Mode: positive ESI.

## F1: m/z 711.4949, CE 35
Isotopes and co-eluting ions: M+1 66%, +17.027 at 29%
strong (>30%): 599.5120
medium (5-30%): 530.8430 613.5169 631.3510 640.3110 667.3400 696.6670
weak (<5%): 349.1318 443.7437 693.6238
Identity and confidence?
Ion formula probably C40H72O8P+. RT = 44.3 min

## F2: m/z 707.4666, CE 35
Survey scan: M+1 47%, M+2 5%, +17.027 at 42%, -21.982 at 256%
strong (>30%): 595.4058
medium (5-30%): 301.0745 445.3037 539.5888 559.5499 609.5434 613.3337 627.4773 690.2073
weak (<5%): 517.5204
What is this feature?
A weak lead: PA 35:3, C38H69O8P, [M+Na]+. Another ion of the same compound would help confirm this. Estimated probability 0.51. RT = 44.5 min.
Assigned peaks: 595.4058 C32H61NaO6P+ (loss of C6H8O2)

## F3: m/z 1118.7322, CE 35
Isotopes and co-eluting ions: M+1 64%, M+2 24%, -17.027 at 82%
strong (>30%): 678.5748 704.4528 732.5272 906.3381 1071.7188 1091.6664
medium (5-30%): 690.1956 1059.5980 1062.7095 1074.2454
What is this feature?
Ion formula probably C60H96N9O11+. Another ion of the same compound would help confirm this. RT = 45.0 min

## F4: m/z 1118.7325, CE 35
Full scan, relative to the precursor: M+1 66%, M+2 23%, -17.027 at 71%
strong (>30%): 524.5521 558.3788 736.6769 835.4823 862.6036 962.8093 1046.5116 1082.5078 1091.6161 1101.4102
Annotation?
Ion formula probably C60H96N9O11+. Another ion of the same compound would help confirm this. Much of the strong signal is not assigned to this ion. RT = 43.2 min

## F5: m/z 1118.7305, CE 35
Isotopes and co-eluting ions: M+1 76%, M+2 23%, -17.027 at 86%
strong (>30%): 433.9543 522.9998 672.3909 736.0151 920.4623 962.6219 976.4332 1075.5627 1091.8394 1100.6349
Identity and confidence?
Ion formula probably C60H96N9O11+. Another ion of the same compound would help confirm this. Much of the strong signal is not assigned to this ion. RT = 43.7 min

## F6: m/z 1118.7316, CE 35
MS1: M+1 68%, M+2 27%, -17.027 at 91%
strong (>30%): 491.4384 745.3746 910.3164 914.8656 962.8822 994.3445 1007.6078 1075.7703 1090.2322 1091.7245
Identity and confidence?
Ion formula probably C60H96N9O11+. Another ion of the same compound would help confirm this. Much of the strong signal is not assigned to this ion. RT = 44.9 min

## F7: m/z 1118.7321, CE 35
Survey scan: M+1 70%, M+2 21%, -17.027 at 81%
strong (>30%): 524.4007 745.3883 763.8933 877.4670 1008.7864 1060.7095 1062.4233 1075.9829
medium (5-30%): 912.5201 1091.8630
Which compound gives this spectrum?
Ion formula probably C60H96N9O11+. Another ion of the same compound would help confirm this. Much of the strong signal is not assigned to this ion. RT = 43.4 min

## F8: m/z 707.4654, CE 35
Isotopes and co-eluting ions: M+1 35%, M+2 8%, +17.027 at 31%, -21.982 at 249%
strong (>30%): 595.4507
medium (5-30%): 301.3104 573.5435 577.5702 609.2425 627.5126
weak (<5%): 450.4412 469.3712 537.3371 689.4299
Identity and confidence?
A weak lead: PA 35:3, C38H69O8P, [M+Na]+. Another ion of the same compound would help confirm this. Estimated probability 0.63. RT = 44.4 min.
Assigned peaks: 469.3712 C31H49O3+ | 301.3104 C19H41O2+

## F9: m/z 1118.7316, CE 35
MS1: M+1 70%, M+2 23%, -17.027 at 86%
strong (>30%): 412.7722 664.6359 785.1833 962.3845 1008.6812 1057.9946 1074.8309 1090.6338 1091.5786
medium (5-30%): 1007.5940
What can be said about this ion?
Ion formula probably C60H96N9O11+. Another ion of the same compound would help confirm this. Much of the strong signal is not assigned to this ion. RT = 43.6 min

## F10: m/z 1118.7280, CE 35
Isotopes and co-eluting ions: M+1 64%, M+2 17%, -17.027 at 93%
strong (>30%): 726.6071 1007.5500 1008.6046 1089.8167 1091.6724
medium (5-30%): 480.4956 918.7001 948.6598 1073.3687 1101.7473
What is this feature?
Ion formula probably C60H96N9O11+. Another ion of the same compound would help confirm this. Much of the strong signal is not assigned to this ion. RT = 44.9 min

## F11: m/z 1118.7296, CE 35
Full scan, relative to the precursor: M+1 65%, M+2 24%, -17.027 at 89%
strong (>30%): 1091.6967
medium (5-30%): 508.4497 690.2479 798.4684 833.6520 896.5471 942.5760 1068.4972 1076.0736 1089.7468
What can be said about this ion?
Ion formula probably C60H96N9O11+. Another ion of the same compound would help confirm this. Estimated probability 0.69. RT = 43.3 min

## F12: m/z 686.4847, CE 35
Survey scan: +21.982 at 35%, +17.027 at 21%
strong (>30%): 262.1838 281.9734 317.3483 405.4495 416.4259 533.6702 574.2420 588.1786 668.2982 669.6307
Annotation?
Ion formula probably C38H70O8P+. What was isolated is the M+1 isotope of that ion. RT = 44.2 min

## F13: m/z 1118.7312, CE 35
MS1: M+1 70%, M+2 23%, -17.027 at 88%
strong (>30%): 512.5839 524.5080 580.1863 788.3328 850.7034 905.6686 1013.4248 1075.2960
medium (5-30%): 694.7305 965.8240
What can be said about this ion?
Ion formula probably C60H96N9O11+. Another ion of the same compound would help confirm this. Much of the strong signal is not assigned to this ion. RT = 43.5 min

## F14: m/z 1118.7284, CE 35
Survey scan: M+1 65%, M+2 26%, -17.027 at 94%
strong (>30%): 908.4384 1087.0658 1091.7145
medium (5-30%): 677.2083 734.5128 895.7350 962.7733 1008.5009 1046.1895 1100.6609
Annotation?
Ion formula probably C60H96N9O11+. Another ion of the same compound would help confirm this. Much of the strong signal is not assigned to this ion. RT = 43.6 min

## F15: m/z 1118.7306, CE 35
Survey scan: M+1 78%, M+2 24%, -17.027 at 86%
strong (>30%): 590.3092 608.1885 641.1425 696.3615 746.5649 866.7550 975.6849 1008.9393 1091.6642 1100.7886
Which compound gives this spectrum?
Ion formula probably C60H96N9O11+. Another ion of the same compound would help confirm this. Much of the strong signal is not assigned to this ion. RT = 43.7 min

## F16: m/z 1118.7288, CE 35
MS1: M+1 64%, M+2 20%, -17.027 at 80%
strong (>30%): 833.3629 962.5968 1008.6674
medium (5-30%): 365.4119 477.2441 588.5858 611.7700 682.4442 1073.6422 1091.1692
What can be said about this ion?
Ion formula probably C60H96N9O11+. Another ion of the same compound would help confirm this. Estimated probability 0.82. RT = 43.4 min.
Assigned peaks: 365.4119 C26H53+

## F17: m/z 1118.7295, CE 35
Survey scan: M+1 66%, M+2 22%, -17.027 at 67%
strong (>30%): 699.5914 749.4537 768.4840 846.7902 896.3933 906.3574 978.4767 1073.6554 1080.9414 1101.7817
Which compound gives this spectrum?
Ion formula probably C60H96N9O11+. Another ion of the same compound would help confirm this. RT = 43.6 min

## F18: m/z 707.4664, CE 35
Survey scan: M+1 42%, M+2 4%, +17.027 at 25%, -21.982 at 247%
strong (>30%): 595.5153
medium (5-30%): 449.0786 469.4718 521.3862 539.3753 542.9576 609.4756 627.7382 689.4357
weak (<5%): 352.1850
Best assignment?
Ion formula probably C38H69NaO8P+. Another ion of the same compound would help confirm this. Much of the strong signal is not assigned to this ion. RT = 44.3 min

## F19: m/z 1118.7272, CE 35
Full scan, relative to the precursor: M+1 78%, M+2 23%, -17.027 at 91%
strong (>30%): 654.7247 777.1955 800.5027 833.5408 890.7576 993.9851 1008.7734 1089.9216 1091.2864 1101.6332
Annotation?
Ion formula probably C60H96N9O11+. Another ion of the same compound would help confirm this. Much of the strong signal is not assigned to this ion. RT = 45.1 min

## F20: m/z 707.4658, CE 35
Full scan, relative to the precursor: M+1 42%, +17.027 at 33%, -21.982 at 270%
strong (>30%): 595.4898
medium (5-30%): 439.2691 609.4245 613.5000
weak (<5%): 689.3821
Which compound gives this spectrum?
Ion formula probably C38H69NaO8P+. Another ion of the same compound would help confirm this. RT = 44.1 min

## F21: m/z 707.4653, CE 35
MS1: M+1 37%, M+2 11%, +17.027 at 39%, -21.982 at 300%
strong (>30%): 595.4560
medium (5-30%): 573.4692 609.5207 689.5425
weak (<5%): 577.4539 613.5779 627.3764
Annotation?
Ion formula probably C38H69NaO8P+. Another ion of the same compound would help confirm this. RT = 44.4 min

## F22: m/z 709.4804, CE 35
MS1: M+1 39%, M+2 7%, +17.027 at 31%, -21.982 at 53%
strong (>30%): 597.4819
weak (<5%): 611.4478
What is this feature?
Ion formula probably C40H70O8P+. Estimated probability 0.63. RT = 43.8 min.
Possible structures for C40H69O8P [M+H]+ (probability): CCC=CCC=CCC=CCCCCCCCCCC(=O)OC(COC(=O)CCCCCCCC=CCC=CCCC)COP(=O)(O)OC (0.20) | CCC=CCC=CCC=CCC=CCCCCCCCCC(=O)OC(COC(=O)CCCCCCCC=CCCCC)COP(=O)(O)OC (0.07) | CCC=CCC=CCC=CCC=CCCCCCCC(=O)OC(COC(=O)CCCCCCCC=CCCCCCC)COP(=O)(O)OC (0.07) | CCC=CCC=CCC=CCCCCCC(=O)OC(COC(=O)CCCCCCCCCC=CCC=CCCCCC)COP(=O)(O)OC (0.07) | CCC=CCC=CCC=CCCCCCCCC(=O)OC(COC(=O)CCCCCCCC=CCC=CCCCCC)COP(=O)(O)OC (0.05) | none of these (0.54)

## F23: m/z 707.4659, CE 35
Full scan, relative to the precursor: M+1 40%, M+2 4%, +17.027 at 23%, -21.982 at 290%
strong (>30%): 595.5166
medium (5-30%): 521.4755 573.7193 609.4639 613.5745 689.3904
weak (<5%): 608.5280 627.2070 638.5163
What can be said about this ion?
Ion formula probably C38H69NaO8P+. Another ion of the same compound would help confirm this. Much of the strong signal is not assigned to this ion. RT = 44.2 min

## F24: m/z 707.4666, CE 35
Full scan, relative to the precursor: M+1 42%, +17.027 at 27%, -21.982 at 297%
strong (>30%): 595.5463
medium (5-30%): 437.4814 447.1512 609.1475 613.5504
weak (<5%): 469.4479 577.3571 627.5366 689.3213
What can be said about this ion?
Ion formula probably C38H69NaO8P+. Another ion of the same compound would help confirm this. Much of the strong signal is not assigned to this ion. RT = 44.3 min

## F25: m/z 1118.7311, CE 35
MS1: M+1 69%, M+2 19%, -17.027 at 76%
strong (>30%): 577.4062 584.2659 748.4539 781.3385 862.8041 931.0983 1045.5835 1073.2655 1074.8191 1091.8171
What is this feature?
Ion formula probably C60H96N9O11+. Another ion of the same compound would help confirm this. Much of the strong signal is not assigned to this ion. RT = 44.8 min

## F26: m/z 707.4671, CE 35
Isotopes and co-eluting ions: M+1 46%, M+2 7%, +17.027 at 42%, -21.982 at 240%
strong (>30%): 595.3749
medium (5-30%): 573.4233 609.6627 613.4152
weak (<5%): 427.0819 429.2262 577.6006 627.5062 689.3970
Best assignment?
Ion formula probably C38H69NaO8P+. Another ion of the same compound would help confirm this. Estimated probability 0.52. RT = 45.1 min.
Assigned peaks: 613.4152 C32H63NaO7P+ (loss of C6H6O)

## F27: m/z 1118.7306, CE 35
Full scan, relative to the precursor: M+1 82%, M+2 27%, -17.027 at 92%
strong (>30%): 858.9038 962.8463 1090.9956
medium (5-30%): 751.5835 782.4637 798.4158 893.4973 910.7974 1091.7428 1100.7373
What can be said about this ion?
Ion formula probably C60H96N9O11+. Another ion of the same compound would help confirm this. Much of the strong signal is not assigned to this ion. RT = 43.3 min

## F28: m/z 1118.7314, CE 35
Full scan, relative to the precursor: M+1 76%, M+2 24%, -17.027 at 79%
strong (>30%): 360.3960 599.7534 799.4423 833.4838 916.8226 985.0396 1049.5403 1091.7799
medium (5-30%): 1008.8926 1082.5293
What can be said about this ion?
Ion formula probably C60H96N9O11+. Another ion of the same compound would help confirm this. Much of the strong signal is not assigned to this ion. RT = 43.5 min

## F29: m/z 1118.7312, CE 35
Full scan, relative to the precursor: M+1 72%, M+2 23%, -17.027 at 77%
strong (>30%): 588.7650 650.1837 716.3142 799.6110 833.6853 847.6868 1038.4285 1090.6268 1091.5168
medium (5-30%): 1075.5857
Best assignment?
Ion formula probably C60H96N9O11+. Another ion of the same compound would help confirm this. Much of the strong signal is not assigned to this ion. RT = 43.3 min

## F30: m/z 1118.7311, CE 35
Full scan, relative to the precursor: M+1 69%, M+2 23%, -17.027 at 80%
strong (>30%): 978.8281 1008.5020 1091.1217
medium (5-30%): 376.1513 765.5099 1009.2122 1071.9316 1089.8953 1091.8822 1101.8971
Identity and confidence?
Ion formula probably C60H96N9O11+. Another ion of the same compound would help confirm this. Much of the strong signal is not assigned to this ion. RT = 45.0 min

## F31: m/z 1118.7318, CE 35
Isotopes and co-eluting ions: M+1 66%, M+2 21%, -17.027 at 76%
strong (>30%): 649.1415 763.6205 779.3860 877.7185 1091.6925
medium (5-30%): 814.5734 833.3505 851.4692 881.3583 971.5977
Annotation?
Ion formula probably C60H96N9O11+. Another ion of the same compound would help confirm this. Estimated probability 0.72. RT = 43.5 min.
Assigned peaks: 851.4692 C43H63N8O10+ | 779.3860 C41H55N4O11+

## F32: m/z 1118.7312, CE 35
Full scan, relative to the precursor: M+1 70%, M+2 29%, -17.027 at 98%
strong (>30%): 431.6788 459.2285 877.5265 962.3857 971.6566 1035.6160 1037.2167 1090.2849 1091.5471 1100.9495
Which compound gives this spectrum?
Ion formula probably C60H96N9O11+. Another ion of the same compound would help confirm this. Much of the strong signal is not assigned to this ion. RT = 45.0 min

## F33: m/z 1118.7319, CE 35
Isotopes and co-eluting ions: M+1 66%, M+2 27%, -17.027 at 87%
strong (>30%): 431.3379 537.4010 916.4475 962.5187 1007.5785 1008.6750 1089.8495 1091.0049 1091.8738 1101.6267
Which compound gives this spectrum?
Ion formula probably C60H96N9O11+. Another ion of the same compound would help confirm this. Much of the strong signal is not assigned to this ion. RT = 44.8 min

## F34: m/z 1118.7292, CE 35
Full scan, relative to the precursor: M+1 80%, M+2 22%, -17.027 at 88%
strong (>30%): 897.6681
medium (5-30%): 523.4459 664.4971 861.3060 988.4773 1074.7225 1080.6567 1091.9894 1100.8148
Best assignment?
Ion formula probably C60H96N9O11+. Another ion of the same compound would help confirm this. RT = 43.5 min

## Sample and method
Study organism: Brassica oleracea var. capitata
Acquired on: LTQ-FT (Thermo Fisher Scientific)
Sample metadata: cultivar: K7-705; tissue: leaf; organism: Brassica oleracea var. capitata
Data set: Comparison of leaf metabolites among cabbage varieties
